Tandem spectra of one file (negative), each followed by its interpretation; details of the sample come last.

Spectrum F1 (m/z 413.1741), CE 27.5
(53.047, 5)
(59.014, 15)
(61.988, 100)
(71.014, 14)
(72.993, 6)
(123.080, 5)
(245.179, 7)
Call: Small ions: 72.993 C2HO3-, 71.014 C3H3O2-, 59.014 C2H3O2-.

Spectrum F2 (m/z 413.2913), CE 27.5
(59.014, 100) (C2H3O2-)
(96.960, 15)
(97.066, 11) (C6H9O-)
(116.929, 15)
(162.936, 11)
(243.903, 11)
(269.819, 14)
Call: Ion formula probably C23H41O6-. Confidence 0.87.

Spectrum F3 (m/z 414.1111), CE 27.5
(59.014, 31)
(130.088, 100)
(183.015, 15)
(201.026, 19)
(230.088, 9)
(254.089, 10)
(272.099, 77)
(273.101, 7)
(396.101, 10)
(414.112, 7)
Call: Tentative formulas, best first: C18H19F3N3O3S- (score 0.62, explains 95%). Top candidate: [M-H]- of C18H20F3N3O3S. If C18H19F3N3O3S-: peaks explained: 396.101 C18H17F3N3O2S-, 130.088 C6H12NO2-, 59.014 C2H3O2-.

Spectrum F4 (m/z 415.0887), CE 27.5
(57.035, 12) (C3H5O-)
(59.014, 11) (C2H3O2-)
(71.014, 9) (C3H3O2-)
(85.030, 100) (C4H5O2-)
(111.009, 5) (C5H3O3-)
(129.020, 7) (C5H5O4-)
(147.030, 8) (C5H7O5-)
(161.025, 10) (C9H5O3-)
(191.020, 33) (C6H7O7-)
(209.030, 58) (C6H9O8-)
Call: Tentatively 2-O-sinapoyl-glucaric acid, COc1cc(C=CC(=O)OC(C(=O)O)C(O)C(O)C(O)C(=O)O)cc(OC)c1O (C17H20O12, [M-H]-). Class: Organooxygen compounds. Confidence 0.67.
Candidates for C17H20O12 [M-H]-, with the chance of each: 0.67 2-O-sinapoyl-glucaric acid, COc1cc(C=CC(=O)OC(C(=O)O)C(O)C(O)C(O)C(=O)O)cc(OC)c1O | 0.33 not listed

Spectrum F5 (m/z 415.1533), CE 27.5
(59.014, 19) (C2H3O2-)
(83.050, 35) (C5H7O-)
(244.110, 16)
(245.119, 35) (C15H17O3-)
(247.134, 100) (C15H19O3-)
(259.134, 35) (C16H19O3-)
(299.190, 25)
(302.152, 85) (C18H22O4-•)
(317.176, 68) (C19H25O4-)
(379.177, 51) (C20H27O7-)
Call: Ion formula probably C20H28ClO7-. Confidence 0.70.

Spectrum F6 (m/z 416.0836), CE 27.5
(59.014, 2)
(61.988, 10)
(85.030, 13) (C4H5O2-)
(127.040, 2)
(191.020, 3)
(191.056, 100) (C7H11O6-)
(192.060, 5)
(353.087, 6)
Call: Ion formula probably C16H18NO12-. Confidence 0.78.

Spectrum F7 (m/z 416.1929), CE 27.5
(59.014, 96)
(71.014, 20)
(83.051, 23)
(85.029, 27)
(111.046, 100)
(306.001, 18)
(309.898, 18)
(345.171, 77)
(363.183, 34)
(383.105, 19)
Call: Small ions: 111.046 C6H7O2-, 85.029 C4H5O2-, 83.051 C5H7O-, 71.014 C3H3O2-, 59.014 C2H3O2-.

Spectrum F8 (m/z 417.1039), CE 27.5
(71.014, 3)
(108.022, 65) (C6H4O2-•)
(109.030, 27) (C6H5O2-)
(152.012, 92) (C7H4O4-•)
(153.015, 4)
(163.040, 2)
(241.072, 4)
(417.104, 100) (precursor)
Call: Tentatively O=C(O)c1cc(OC2OCC(O)C(O)C2OC2OCC(O)(CO)C2O)ccc1O or a related isomer (C17H22O12, [M-H]-). Class: Organooxygen compounds. Confidence 0.52.
Candidates for C17H22O12 [M-H]-, with the chance of each: 0.30 O=C(O)c1cc(OC2OCC(O)C(O)C2OC2OCC(O)(CO)C2O)ccc1O | 0.70 not listed

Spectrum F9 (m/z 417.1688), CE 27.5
(59.014, 90) (C2H3O2-)
(71.014, 12) (C3H3O2-)
(83.050, 12) (C5H7O-)
(85.030, 20) (C4H5O2-)
(101.024, 11) (C4H5O3-)
(111.045, 73) (C6H7O2-)
(251.129, 14) (C14H19O4-)
(345.172, 48) (C20H25O5-)
(363.182, 27) (C20H27O6-)
(417.169, 100) (precursor)
Call: Ion formula probably C20H30ClO7-. Confidence 0.66.

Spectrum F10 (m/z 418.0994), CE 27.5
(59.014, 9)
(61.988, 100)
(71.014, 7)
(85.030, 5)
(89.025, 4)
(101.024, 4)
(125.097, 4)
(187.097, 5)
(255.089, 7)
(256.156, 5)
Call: Small ions: 71.014 C3H3O2-, 59.014 C2H3O2-.

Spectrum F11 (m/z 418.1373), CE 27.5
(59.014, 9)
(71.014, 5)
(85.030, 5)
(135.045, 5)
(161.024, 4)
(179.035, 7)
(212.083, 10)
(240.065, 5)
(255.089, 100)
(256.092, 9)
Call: Small ions: 59.014 C2H3O2-.

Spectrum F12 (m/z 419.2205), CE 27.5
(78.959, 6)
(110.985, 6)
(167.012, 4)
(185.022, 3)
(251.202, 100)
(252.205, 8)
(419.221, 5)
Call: Tentative formulas, best first: C20H36O7P- (score 0.83, explains 83%). Top candidate: [M-H]- of C20H37O7P. If C20H36O7P-: fragment formulas: 251.202 C16H27O2-, 110.985 CH4O4P-, 78.959 O3P-.

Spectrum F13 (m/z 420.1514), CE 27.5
(59.014, 100) (C2H3O2-)
(71.014, 33) (C3H3O2-)
(89.025, 39) (C3H5O3-)
(101.025, 17) (C4H5O3-)
(113.025, 27) (C5H5O3-)
(171.012, 33)
(179.056, 17) (C6H11O6-)
(197.082, 27) (C10H13O4-)
(215.093, 23) (C10H15O5-)
(377.146, 57) (C16H25O10-)
Call: Ion formula probably C17H26NO11-. Confidence 0.84.

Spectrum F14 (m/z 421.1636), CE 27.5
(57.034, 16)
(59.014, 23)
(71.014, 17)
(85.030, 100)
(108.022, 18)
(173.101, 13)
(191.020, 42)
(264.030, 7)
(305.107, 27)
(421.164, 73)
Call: Small ions: 85.030 C4H5O2-, 71.014 C3H3O2-, 59.014 C2H3O2-, 57.034 C3H5O-.

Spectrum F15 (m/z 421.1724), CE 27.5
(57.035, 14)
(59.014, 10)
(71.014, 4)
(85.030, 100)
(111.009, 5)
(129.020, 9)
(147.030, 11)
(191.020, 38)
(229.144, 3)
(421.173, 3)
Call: Tentative formulas, best first: C18H29O11- (score 0.78, explains 91%). If C18H29O11-: main product ions: 191.020 C6H7O7-, 147.030 C5H7O5-, 129.020 C5H5O4-, 111.009 C5H3O3-, 85.030 C4H5O2-, 71.014 C3H3O2-, 59.014 C2H3O2-, 57.035 C3H5O-.

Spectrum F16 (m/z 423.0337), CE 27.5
(59.014, 21) (C2H3O2-)
(71.014, 13) (C3H3O2-)
(85.030, 100) (C4H5O2-)
(141.005, 15) (C2H5O7-)
(147.030, 12) (C5H7O5-)
(191.020, 35) (C6H7O7-)
(228.975, 14) (C5H6ClO8-)
(243.036, 25) (C6H11O10-)
(246.986, 17) (C5H8ClO9-)
(363.079, 13)
Call: Ion formula probably C15H16ClO12-. Confidence 0.60.

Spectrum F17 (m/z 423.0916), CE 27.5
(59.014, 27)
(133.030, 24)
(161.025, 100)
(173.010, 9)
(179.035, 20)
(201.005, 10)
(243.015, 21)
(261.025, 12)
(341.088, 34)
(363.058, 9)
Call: Small ions: 173.010 C6H5O6-, 59.014 C2H3O2-.

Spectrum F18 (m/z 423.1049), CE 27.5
(70.030, 9) (C3H4NO-)
(110.025, 9) (C5H4NO2-)
(111.020, 100) (C4H3N2O2-)
(121.030, 13) (C7H5O2-)
(153.056, 13) (C8H9O3-)
(182.022, 12) (C8H6O5-•)
(197.046, 46) (C9H9O5-)
(269.067, 12) (C12H13O7-)
(311.078, 24) (C14H15O8-)
(380.099, 10) (C17H18NO9-)
Call: Ion formula probably C18H19N2O10-. Class: Pyrimidine nucleosides. Confidence 0.89.

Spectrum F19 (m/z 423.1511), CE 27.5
(57.035, 15) (C3H5O-)
(59.014, 33) (C2H3O2-)
(71.014, 15) (C3H3O2-)
(85.030, 100) (C4H5O2-)
(112.986, 15)
(127.040, 18) (C6H7O3-)
(191.020, 39) (C6H7O7-)
(228.976, 12)
(246.986, 14)
(363.130, 20) (C15H23O10-)
Call: Ion formula probably C17H27O12-. Confidence 0.84.

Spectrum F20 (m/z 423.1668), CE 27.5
(59.014, 33) (C2H3O2-)
(71.014, 18) (C3H3O2-)
(85.030, 10) (C4H5O2-)
(89.024, 16) (C3H5O3-)
(101.025, 15) (C4H5O3-)
(135.082, 100) (C9H11O-)
(163.077, 16) (C10H11O2-)
(243.103, 10) (C15H15O3-)
(261.115, 11)
(423.166, 83) (precursor)
Call: C21H27O9-; most likely C21H28O9 as [M-H]-. No structure assigned. Confidence 0.82.
Candidates for C21H28O9 [M-H]-, with the chance of each: 0.10 chloranoside A, CC1=C2CC3C(C)(C=C2OC1=O)C1CC1C3(O)COC1OC(CO)C(O)C(O)C1O | 0.90 not listed

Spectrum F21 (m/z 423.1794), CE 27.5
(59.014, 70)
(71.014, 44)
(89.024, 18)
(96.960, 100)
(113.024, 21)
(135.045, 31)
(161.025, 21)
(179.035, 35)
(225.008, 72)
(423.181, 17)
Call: Small ions: 113.024 C5H5O3-, 89.024 C3H5O3-, 71.014 C3H3O2-, 59.014 C2H3O2-.

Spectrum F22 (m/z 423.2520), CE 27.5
(78.959, 9) (O3P-)
(110.985, 7) (CH4O4P-)
(167.012, 8) (C4H8O5P-)
(185.022, 3)
(255.233, 100) (C16H31O2-)
(256.237, 9)
(423.252, 11) (precursor)
Call: Tentatively CCCCCCCCCCCCCCCC(=O)OCC(O)COP(=O)(O)OC or a related isomer (C20H41O7P, [M-H]-). Class: Glycerophospholipids. Confidence 0.56.
Candidates for C20H41O7P [M-H]-, with the chance of each: 0.56 CCCCCCCCCCCCCCCC(=O)OCC(O)COP(=O)(O)OC | 0.04 CCCCCCCCCCCCCCCC(=O)OC(CO)COP(=O)(O)OC (in silico) | 0.04 (2-methoxy-3-phosphonooxypropyl) hexadecanoate, CCCCCCCCCCCCCCCC(=O)OCC(COP(=O)(O)O)OC | 0.36 not listed

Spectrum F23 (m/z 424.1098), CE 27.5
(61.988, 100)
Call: Tentative formulas, best first: C15H22NO13- (score 0.89, explains 72%).

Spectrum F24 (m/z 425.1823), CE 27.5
(59.014, 45) (C2H3O2-)
(99.045, 27) (C5H7O2-)
(107.050, 27) (C7H7O-)
(149.061, 35) (C9H9O2-)
(151.077, 32) (C9H11O2-)
(177.056, 47) (C10H9O3-)
(193.087, 71) (C11H13O3-)
(220.074, 34) (C12H12O4-•)
(221.082, 100) (C12H13O4-)
(227.108, 71) (C15H15O2-)
Call: C21H29O9-; most likely C21H30O9 as [M-H]-. No structure assigned. Confidence 0.86.

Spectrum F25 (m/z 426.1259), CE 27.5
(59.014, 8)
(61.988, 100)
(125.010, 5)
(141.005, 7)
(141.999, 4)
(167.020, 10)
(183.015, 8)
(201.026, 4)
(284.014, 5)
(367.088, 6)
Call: Tentative formulas, best first: C15H24NO13- (score 0.90, explains 84%). If C15H24NO13-: main product ions: 367.088 C13H19O12-, 183.015 C4H7O8-, 167.020 C4H7O7-, 141.005 C2H5O7-, 125.010 C2H5O6-, 59.014 C2H3O2-.

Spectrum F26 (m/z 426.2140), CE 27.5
(59.014, 100) (C2H3O2-)
(71.014, 4) (C3H3O2-)
(73.030, 5) (C3H5O2-)
(85.030, 3)
(89.024, 2)
(101.025, 5) (C4H5O3-)
(113.025, 2)
(135.009, 2)
Call: Ion formula probably C21H32NO8-. Confidence 0.81.

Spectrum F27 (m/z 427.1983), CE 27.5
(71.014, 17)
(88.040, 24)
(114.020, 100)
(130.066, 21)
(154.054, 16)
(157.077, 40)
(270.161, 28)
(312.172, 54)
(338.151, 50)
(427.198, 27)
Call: Small ions: 157.077 C10H9N2-, 130.066 C9H8N-, 114.020 C4H4NO3-, 88.040 C3H6NO2-, 71.014 C3H3O2-. Tentative formulas, best first: C22H27N4O5- (score 0.49, explains 97%).

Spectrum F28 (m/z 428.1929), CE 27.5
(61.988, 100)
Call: Ion formula probably C20H30NO9-. Confidence 0.60.

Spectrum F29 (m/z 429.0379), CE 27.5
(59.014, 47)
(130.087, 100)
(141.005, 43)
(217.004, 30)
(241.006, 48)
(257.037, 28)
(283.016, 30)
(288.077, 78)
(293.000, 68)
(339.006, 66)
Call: Small ions: 130.087 C6H12NO2-, 59.014 C2H3O2-.

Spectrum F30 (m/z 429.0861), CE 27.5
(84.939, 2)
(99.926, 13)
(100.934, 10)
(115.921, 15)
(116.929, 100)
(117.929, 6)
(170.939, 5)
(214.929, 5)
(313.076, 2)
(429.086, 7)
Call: Reads as inorganic or metal-containing ion. Confidence 0.80.

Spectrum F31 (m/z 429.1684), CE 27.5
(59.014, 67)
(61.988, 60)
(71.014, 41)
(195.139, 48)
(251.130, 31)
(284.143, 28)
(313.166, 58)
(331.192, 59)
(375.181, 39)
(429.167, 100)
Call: Mass differences fit H3PO4 to 331.192. Small ions: 71.014 C3H3O2-, 59.014 C2H3O2-.

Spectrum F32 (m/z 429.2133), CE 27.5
(59.014, 100) (C2H3O2-)
(71.014, 11) (C3H3O2-)
(85.030, 3)
(89.024, 11) (C3H5O3-)
(101.024, 5) (C4H5O3-)
(108.022, 3)
(113.025, 4)
(119.035, 5) (C4H7O4-)
(152.012, 5)
(249.114, 3)
Call: C21H33O9-; most likely C21H34O9 as [M-H]-. No structure assigned. Confidence 0.73.

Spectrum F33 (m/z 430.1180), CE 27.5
(59.014, 17) (C2H3O2-)
(74.025, 22) (C2H4NO2-)
(119.051, 10) (C8H7O-)
(125.097, 27) (C8H13O-)
(163.040, 16) (C9H7O3-)
(180.067, 79) (C9H10NO3-)
(226.109, 12) (C11H16NO4-)
(350.161, 99) (C18H24NO6-)
(351.164, 11)
(430.118, 100) (precursor)
Call: C18H24NO9S-; most likely C18H25NO9S as [M-H]-. No structure assigned. Class: Carboxylic acids and derivatives. Confidence 0.81.
Candidates for C18H25NO9S [M-H]-, with the chance of each: 0.13 O=C(O)CCCCCCCC(=O)NC(Cc1ccc(OS(=O)(=O)O)cc1)C(=O)O (in silico) | 0.87 not listed

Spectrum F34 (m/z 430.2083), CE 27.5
(59.014, 100) (C2H3O2-)
(61.988, 28)
(71.014, 70) (C3H3O2-)
(85.030, 38) (C4H5O2-)
(89.025, 51) (C3H5O3-)
(113.025, 21) (C5H5O3-)
(121.030, 23) (C7H5O2-)
(161.025, 45) (C9H5O3-)
(162.028, 27)
(197.046, 24) (C9H9O5-)
Call: Ion formula probably C20H32NO9-. Confidence 0.85.

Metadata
Species named by the depositors: Leonurus japonicus
Mass spectrometer: Q Exactive
Data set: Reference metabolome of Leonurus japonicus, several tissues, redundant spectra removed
